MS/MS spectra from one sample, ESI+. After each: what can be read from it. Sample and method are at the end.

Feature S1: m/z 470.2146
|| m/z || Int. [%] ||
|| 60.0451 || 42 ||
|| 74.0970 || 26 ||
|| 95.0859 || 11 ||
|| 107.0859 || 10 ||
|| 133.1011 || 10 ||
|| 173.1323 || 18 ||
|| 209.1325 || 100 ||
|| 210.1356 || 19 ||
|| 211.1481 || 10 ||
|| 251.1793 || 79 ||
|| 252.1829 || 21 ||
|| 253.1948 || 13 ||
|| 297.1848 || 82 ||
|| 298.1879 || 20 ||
Small ions: 107.0859 C8H11+, 95.0859 C7H11+. No confident formula. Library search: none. Retention time: 8.8 min.

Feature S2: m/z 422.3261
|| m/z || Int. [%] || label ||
|| 57.0705 || 11 || C4H9+ ||
|| 69.0704 || 15 || C5H9+ ||
|| 74.0970 || 100 ||  ||
|| 81.0703 || 17 || C6H9+ ||
|| 95.0861 || 21 || C7H11+ ||
|| 107.0859 || 16 || C8H11+ ||
|| 109.1014 || 22 || C8H13+ ||
|| 121.1016 || 16 ||  ||
|| 133.1011 || 14 ||  ||
|| 187.1116 || 28 || C13H15O+ ||
|| 209.1322 || 11 || C16H17+ ||
|| 216.7772 || 31 ||  ||
|| 251.1783 || 16 ||  ||
|| 283.0931 || 11 ||  ||
Tentative composition C25H44NO4+. Retention time: 8.8 min.

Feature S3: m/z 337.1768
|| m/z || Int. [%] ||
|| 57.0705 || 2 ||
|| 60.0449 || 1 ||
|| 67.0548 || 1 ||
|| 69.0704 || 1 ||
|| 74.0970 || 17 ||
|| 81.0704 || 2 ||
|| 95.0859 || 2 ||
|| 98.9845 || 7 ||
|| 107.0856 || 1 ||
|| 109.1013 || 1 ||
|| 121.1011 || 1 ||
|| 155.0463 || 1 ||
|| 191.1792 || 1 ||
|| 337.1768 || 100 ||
Composition C20H26NaO3+; not identified further. This scan alone may not settle the call. Retention time: 8.8 min.

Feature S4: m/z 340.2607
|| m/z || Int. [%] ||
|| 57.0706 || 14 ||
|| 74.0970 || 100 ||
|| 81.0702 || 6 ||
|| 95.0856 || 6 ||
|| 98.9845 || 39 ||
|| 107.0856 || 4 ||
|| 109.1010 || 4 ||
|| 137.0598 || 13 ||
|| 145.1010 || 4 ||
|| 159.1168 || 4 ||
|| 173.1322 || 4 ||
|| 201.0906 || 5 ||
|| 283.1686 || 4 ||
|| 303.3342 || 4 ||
Small ions: 137.0598 C8H9O2+, 95.0856 C7H11+, 81.0702 C6H9+. No confident formula. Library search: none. Retention time: 8.8 min.

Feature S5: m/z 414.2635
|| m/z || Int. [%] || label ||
|| 74.0970 || 24 || C4H12N+ ||
|| 81.0704 || 7 || C6H9+ ||
|| 95.0859 || 8 || C7H11+ ||
|| 100.0760 || 11 || C5H10NO+ ||
|| 121.1009 || 6 ||  ||
|| 155.0854 || 33 || C12H11+ ||
|| 159.1164 || 8 ||  ||
|| 187.1116 || 26 || C13H15O+ ||
|| 197.1323 || 16 || C15H17+ ||
|| 211.1480 || 59 || C16H19+ ||
|| 212.1512 || 10 ||  ||
|| 253.1948 || 100 || C19H25+ ||
|| 254.1981 || 25 ||  ||
|| 397.2365 || 7 || C25H33O4+ (loss of NH3) ||
Tentative composition C25H36NO4+. Retention time: 8.8 min.

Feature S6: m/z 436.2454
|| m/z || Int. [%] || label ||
|| 55.0548 || 6 || C4H7+ ||
|| 57.0705 || 5 || C4H9+ ||
|| 69.0703 || 5 || C5H9+ ||
|| 74.0970 || 47 || C4H12N+ ||
|| 81.0703 || 9 || C6H9+ ||
|| 93.0704 || 7 || C7H9+ ||
|| 95.0859 || 10 || C7H11+ ||
|| 107.0858 || 8 || C8H11+ ||
|| 109.1015 || 9 || C8H13+ ||
|| 119.0855 || 6 || C9H11+ ||
|| 121.1012 || 8 ||  ||
|| 133.1012 || 6 ||  ||
|| 135.1167 || 7 ||  ||
|| 436.2455 || 100 || precursor ||
Tentative composition C25H35NNaO4+. This ion alone may not settle the call. Retention time: 8.8 min.

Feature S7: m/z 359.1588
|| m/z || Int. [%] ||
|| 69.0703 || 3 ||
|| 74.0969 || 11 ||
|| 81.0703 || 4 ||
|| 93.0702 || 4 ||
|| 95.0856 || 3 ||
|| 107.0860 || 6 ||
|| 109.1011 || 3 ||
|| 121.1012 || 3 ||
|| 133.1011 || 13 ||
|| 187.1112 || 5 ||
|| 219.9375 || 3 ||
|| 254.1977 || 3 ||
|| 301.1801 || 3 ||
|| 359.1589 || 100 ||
Small ions: 109.1011 C8H13+, 107.0860 C8H11+, 95.0856 C7H11+, 93.0702 C7H9+, 81.0703 C6H9+, 74.0969 C4H12N+, 69.0703 C5H9+. No confident formula. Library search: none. Retention time: 8.8 min.

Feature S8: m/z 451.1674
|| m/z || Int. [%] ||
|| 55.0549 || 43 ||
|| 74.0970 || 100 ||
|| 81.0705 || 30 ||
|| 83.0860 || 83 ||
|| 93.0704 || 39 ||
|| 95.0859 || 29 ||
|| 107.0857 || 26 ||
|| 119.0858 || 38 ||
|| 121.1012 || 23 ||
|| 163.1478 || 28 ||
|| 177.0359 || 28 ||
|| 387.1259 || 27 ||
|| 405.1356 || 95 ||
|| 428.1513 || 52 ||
Small ions: 163.1478 C12H19+, 119.0858 C9H11+, 107.0857 C8H11+, 95.0859 C7H11+, 93.0704 C7H9+, 83.0860 C6H11+. No confident formula. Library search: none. Retention time: 8.8 min.

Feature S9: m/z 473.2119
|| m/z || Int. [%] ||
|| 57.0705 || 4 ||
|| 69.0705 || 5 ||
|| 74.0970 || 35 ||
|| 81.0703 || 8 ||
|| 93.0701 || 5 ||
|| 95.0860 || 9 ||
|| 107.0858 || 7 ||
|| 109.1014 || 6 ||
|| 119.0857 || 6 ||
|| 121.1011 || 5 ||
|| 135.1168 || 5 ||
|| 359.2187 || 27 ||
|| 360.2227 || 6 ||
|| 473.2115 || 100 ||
Small ions: 119.0857 C9H11+, 109.1014 C8H13+, 107.0858 C8H11+, 95.0860 C7H11+, 93.0701 C7H9+, 81.0703 C6H9+. No confident formula. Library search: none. Retention time: 8.8 min.

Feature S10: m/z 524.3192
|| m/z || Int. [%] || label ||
|| 57.0706 || 11 || C4H9+ ||
|| 60.0449 || 6 || C2H6NO+ ||
|| 69.0341 || 15 || C4H5O+ ||
|| 74.0970 || 100 || C4H12N+ ||
|| 75.1001 || 6 ||  ||
|| 81.0703 || 7 || C6H9+ ||
|| 93.0702 || 7 || C7H9+ ||
|| 95.0859 || 7 || C7H11+ ||
|| 107.0859 || 8 || C8H11+ ||
|| 109.1015 || 8 || C8H13+ ||
|| 121.1011 || 6 ||  ||
|| 133.1015 || 8 ||  ||
|| 135.1168 || 11 ||  ||
|| 227.1430 || 8 || C16H19O+ ||
Tentative composition C26H47NNaO8+. This ion alone may not settle the call. Retention time: 8.9 min.

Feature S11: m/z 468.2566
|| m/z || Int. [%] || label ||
|| 57.0706 || 22 || C4H9+ ||
|| 60.0450 || 33 || C2H6NO+ ||
|| 69.0704 || 39 || C5H9+ ||
|| 74.0970 || 100 || C4H12N+ ||
|| 81.0703 || 24 || C6H9+ ||
|| 83.0860 || 23 || C6H11+ ||
|| 93.0701 || 19 || C7H9+ ||
|| 95.0859 || 20 || C7H11+ ||
|| 107.0858 || 22 || C8H11+ ||
|| 121.1012 || 21 ||  ||
|| 173.1325 || 20 ||  ||
|| 209.1322 || 63 || C16H17+ ||
|| 251.1791 || 44 || C19H23+ ||
|| 297.1847 || 89 || C20H25O2+ ||
Tentative composition C22H39NNaO8+. This ion alone may not settle the call. Retention time: 8.9 min.

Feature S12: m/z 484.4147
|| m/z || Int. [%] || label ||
|| 67.0548 || 17 || C5H7+ ||
|| 69.0704 || 11 || C5H9+ ||
|| 74.0970 || 47 || C4H12N+ ||
|| 81.0704 || 17 || C6H9+ ||
|| 84.0812 || 39 || C5H10N+ ||
|| 93.0704 || 11 || C7H9+ ||
|| 95.0859 || 17 || C7H11+ ||
|| 107.0858 || 15 || C8H11+ ||
|| 109.1014 || 100 || C8H13+ ||
|| 121.1013 || 13 ||  ||
|| 126.0914 || 30 || C7H12NO+ ||
|| 133.1015 || 11 ||  ||
|| 135.1170 || 15 ||  ||
|| 218.2393 || 10 ||  ||
Tentative composition C32H54NO2+. Retention time: 8.9 min.

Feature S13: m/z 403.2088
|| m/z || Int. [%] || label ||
|| 55.0549 || 12 || C4H7+ ||
|| 71.0497 || 13 || C4H7O+ ||
|| 74.0970 || 100 ||  ||
|| 81.0705 || 15 || C6H9+ ||
|| 83.0861 || 16 || C6H11+ ||
|| 93.0704 || 15 || C7H9+ ||
|| 95.0860 || 14 || C7H11+ ||
|| 107.0859 || 14 || C8H11+ ||
|| 109.1015 || 13 || C8H13+ ||
|| 119.0856 || 12 || C9H11+ ||
|| 121.1011 || 11 ||  ||
|| 133.1008 || 11 ||  ||
|| 135.1170 || 12 ||  ||
|| 159.1165 || 12 ||  ||
Ion C21H32NaO6+, likely [M+Na]+ of C21H32O6; structure open. Retention time: 8.9 min.

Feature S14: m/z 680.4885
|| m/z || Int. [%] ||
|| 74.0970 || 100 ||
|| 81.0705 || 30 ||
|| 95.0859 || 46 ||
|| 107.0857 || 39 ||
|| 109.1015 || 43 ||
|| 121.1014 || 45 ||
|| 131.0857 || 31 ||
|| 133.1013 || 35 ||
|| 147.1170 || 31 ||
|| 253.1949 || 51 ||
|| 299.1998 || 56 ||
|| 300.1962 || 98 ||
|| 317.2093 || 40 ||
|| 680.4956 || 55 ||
Small ions: 109.1015 C8H13+, 107.0857 C8H11+, 95.0859 C7H11+. No confident formula. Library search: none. Retention time: 8.9 min.

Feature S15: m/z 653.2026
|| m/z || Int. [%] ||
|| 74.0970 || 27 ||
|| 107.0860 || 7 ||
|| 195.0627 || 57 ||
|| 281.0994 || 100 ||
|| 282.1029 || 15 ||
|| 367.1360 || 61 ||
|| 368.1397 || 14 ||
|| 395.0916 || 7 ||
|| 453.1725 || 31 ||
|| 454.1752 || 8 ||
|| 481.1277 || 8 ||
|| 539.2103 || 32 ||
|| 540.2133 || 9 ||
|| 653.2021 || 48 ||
Small ions: 107.0860 C8H11+. No confident formula. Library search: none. Retention time: 8.9 min.

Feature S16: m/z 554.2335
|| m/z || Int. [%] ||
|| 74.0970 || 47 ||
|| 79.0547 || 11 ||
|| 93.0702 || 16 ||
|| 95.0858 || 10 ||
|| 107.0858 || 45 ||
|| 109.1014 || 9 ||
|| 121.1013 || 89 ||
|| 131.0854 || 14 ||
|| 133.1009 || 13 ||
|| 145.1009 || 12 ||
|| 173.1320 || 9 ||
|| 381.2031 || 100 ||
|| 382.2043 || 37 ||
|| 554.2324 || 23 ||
Small ions: 109.1014 C8H13+, 107.0858 C8H11+, 95.0858 C7H11+, 93.0702 C7H9+, 79.0547 C6H7+. No confident formula. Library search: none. Retention time: 8.9 min.

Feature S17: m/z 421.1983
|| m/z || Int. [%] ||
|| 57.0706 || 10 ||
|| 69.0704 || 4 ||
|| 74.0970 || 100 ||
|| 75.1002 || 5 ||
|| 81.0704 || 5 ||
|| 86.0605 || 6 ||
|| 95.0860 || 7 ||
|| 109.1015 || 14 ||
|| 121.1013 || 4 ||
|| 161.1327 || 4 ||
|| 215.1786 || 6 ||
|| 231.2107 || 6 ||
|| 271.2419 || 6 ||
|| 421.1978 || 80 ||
Composition C24H30NaO5+; not identified further. This ion alone may not settle the call. Retention time: 8.9 min.

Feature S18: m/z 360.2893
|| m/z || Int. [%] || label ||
|| 57.0706 || 10 || C4H9+ ||
|| 62.9824 || 10 ||  ||
|| 74.0970 || 100 || C4H12N+ ||
|| 75.1003 || 5 ||  ||
|| 81.0704 || 2 ||  ||
|| 95.0860 || 4 ||  ||
|| 107.0859 || 2 ||  ||
|| 109.1015 || 3 ||  ||
|| 121.1014 || 2 ||  ||
|| 133.1013 || 2 ||  ||
|| 191.1790 || 4 || C14H23+ ||
|| 218.0513 || 4 ||  ||
Tentative composition C23H38NO2+. Retention time: 8.9 min.

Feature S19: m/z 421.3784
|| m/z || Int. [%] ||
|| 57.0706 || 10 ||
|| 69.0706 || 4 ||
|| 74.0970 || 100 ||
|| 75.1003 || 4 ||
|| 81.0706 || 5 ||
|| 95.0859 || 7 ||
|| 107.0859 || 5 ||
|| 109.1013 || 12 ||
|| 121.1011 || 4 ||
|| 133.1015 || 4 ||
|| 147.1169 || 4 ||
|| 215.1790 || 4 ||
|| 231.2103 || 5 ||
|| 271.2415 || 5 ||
Small ions: 109.1013 C8H13+, 95.0859 C7H11+. No confident formula. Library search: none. Retention time: 8.9 min.

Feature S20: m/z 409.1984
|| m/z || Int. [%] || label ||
|| 57.0707 || 5 || C4H9+ ||
|| 74.0970 || 37 ||  ||
|| 81.0704 || 5 || C6H9+ ||
|| 95.0860 || 5 || C7H11+ ||
|| 109.1012 || 4 || C8H13+ ||
|| 133.1016 || 4 ||  ||
|| 201.0913 || 8 || C13H13O2+ ||
|| 209.1323 || 4 ||  ||
|| 251.1780 || 3 ||  ||
|| 323.1968 || 9 ||  ||
|| 365.2087 || 100 || C22H30NaO3+ (loss of CO2) ||
|| 366.2119 || 28 ||  ||
|| 367.2145 || 3 ||  ||
|| 409.1973 || 59 || precursor ||
Tentative composition C23H30NaO5+. Retention time: 8.9 min.

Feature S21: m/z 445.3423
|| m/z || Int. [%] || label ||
|| 57.0705 || 5 || C4H9+ ||
|| 74.0970 || 43 || C4H12N+ ||
|| 75.1003 || 3 ||  ||
|| 155.0855 || 5 || C12H11+ ||
|| 159.1168 || 7 ||  ||
|| 173.1324 || 4 ||  ||
|| 197.1324 || 5 || C15H17+ ||
|| 211.1480 || 14 || C16H19+ ||
|| 212.1511 || 3 ||  ||
|| 253.1947 || 100 || C19H25+ ||
|| 254.1982 || 22 ||  ||
|| 281.1899 || 7 ||  ||
|| 313.2158 || 33 || C21H29O2+ ||
|| 314.2192 || 9 ||  ||
Tentative composition C27H45N2O3+. This ion alone may not settle the call. Retention time: 8.9 min.

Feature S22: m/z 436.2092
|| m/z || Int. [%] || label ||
|| 57.0705 || 6 || C4H9+ ||
|| 74.0970 || 57 || C4H12N+ ||
|| 81.0704 || 5 || C6H9+ ||
|| 95.0859 || 6 || C7H11+ ||
|| 107.0856 || 6 || C8H11+ ||
|| 109.1013 || 6 || C8H13+ ||
|| 121.1012 || 5 ||  ||
|| 133.1012 || 5 ||  ||
|| 135.1168 || 5 ||  ||
|| 394.1985 || 73 || C22H29NNaO4+ (loss of C2H2O) ||
|| 395.2010 || 16 ||  ||
|| 418.1984 || 31 || C24H29NNaO4+ (loss of H2O) ||
|| 419.2007 || 7 ||  ||
|| 436.2089 || 100 || precursor ||
Tentative composition C24H31NNaO5+. This ion alone may not settle the call. Retention time: 8.9 min.

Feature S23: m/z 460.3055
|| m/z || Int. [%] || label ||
|| 57.0705 || 10 || C4H9+ ||
|| 60.0450 || 6 || C2H6NO+ ||
|| 69.0704 || 4 || C5H9+ ||
|| 74.0970 || 100 || C4H12N+ ||
|| 75.1004 || 5 ||  ||
|| 93.0704 || 4 || C7H9+ ||
|| 95.0858 || 5 || C7H11+ ||
|| 107.0857 || 5 || C8H11+ ||
|| 121.1013 || 5 ||  ||
|| 133.1013 || 6 ||  ||
|| 135.1166 || 4 ||  ||
|| 187.1119 || 11 || C13H15O+ ||
|| 355.1874 || 4 ||  ||
|| 394.2349 || 4 ||  ||
Tentative composition C27H42NO5+. Retention time: 8.9 min.

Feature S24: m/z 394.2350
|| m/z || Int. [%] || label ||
|| 57.0706 || 3 || C4H9+ ||
|| 59.0497 || 1 || C3H7O+ ||
|| 74.0970 || 11 || C4H12N+ ||
|| 81.0704 || 2 || C6H9+ ||
|| 82.0267 || 2 || C2H5NNaO+ ||
|| 89.0602 || 2 ||  ||
|| 95.0860 || 1 || C7H11+ ||
|| 107.0858 || 1 || C8H11+ ||
|| 109.1013 || 2 || C8H13+ ||
|| 121.1011 || 1 ||  ||
|| 133.1011 || 1 ||  ||
|| 175.1118 || 1 || C12H15O+ ||
|| 189.1274 || 1 || C13H17O+ ||
|| 394.2349 || 100 || precursor ||
Tentative composition C23H33NNaO3+. This ion alone may not settle the call. Retention time: 9.0 min.

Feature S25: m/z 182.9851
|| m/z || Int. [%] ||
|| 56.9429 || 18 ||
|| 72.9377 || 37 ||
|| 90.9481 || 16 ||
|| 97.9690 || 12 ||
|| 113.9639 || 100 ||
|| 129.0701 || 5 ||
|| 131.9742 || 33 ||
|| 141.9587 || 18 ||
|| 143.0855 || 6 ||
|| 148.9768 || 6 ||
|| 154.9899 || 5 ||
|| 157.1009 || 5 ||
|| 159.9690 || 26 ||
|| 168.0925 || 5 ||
Reads as inorganic or metal-containing ion. Retention time: 9.0 min.

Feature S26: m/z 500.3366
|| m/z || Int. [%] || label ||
|| 57.0706 || 13 || C4H9+ ||
|| 69.0706 || 10 || C5H9+ ||
|| 74.0970 || 100 ||  ||
|| 81.0704 || 15 || C6H9+ ||
|| 93.0703 || 13 || C7H9+ ||
|| 95.0860 || 22 || C7H11+ ||
|| 105.0702 || 9 || C8H9+ ||
|| 107.0859 || 23 || C8H11+ ||
|| 109.1016 || 17 || C8H13+ ||
|| 119.0857 || 12 || C9H11+ ||
|| 121.1015 || 15 ||  ||
|| 125.0962 || 26 || C8H13O+ ||
|| 133.1013 || 13 ||  ||
|| 135.1169 || 41 ||  ||
Tentative composition C30H46NO5+. Retention time: 9.0 min.

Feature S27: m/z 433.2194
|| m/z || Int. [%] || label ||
|| 57.0705 || 17 || C4H9+ ||
|| 69.0706 || 14 || C5H9+ ||
|| 74.0970 || 100 ||  ||
|| 81.0705 || 19 || C6H9+ ||
|| 93.0703 || 17 || C7H9+ ||
|| 95.0860 || 28 || C7H11+ ||
|| 105.0702 || 16 || C8H9+ ||
|| 107.0855 || 18 || C8H11+ ||
|| 109.1016 || 23 || C8H13+ ||
|| 121.1013 || 19 ||  ||
|| 133.1013 || 17 ||  ||
|| 394.1983 || 38 ||  ||
|| 415.2087 || 13 || C22H32NaO6+ (loss of H2O) ||
|| 418.1984 || 14 ||  ||
Tentative composition C22H34NaO7+. This ion alone may not settle the call. Retention time: 9.0 min.

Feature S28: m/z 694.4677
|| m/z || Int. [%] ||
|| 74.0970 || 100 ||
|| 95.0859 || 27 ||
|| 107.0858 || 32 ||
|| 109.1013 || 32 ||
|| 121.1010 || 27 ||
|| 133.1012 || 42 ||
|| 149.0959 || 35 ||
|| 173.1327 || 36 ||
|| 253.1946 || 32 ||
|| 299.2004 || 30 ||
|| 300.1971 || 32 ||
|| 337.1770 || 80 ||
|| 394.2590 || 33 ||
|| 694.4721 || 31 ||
Small ions: 149.0959 C10H13O+, 109.1013 C8H13+, 107.0858 C8H11+, 95.0859 C7H11+. No confident formula. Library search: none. Retention time: 9.0 min.

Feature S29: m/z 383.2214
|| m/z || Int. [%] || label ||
|| 57.0706 || 13 || C4H9+ ||
|| 74.0970 || 100 ||  ||
|| 81.0705 || 9 || C6H9+ ||
|| 95.0860 || 11 || C7H11+ ||
|| 167.0857 || 18 || C13H11+ ||
|| 171.1170 || 10 ||  ||
|| 181.1009 || 29 || C14H13+ ||
|| 195.1168 || 15 || C15H15+ ||
|| 197.1325 || 38 || C15H17+ ||
|| 198.1357 || 8 ||  ||
|| 209.1326 || 17 || C16H17+ ||
|| 223.1481 || 41 || C17H19+ ||
|| 224.1522 || 9 ||  ||
|| 265.1948 || 19 || C20H25+ ||
Tentative composition C24H31O4+. Retention time: 9.0 min.

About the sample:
Source given for the study: environmental samples
Instrument: Q Exactive HF
Preparation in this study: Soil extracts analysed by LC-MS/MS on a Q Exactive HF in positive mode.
Run details: material: forest soil; setting: forest; method: positive mode LC-MS/MS, Q Exactive HF
Dataset: Tuebingen Forest Soil Meta-Metabolome
Keywords: Soil, Meta-Metabolome
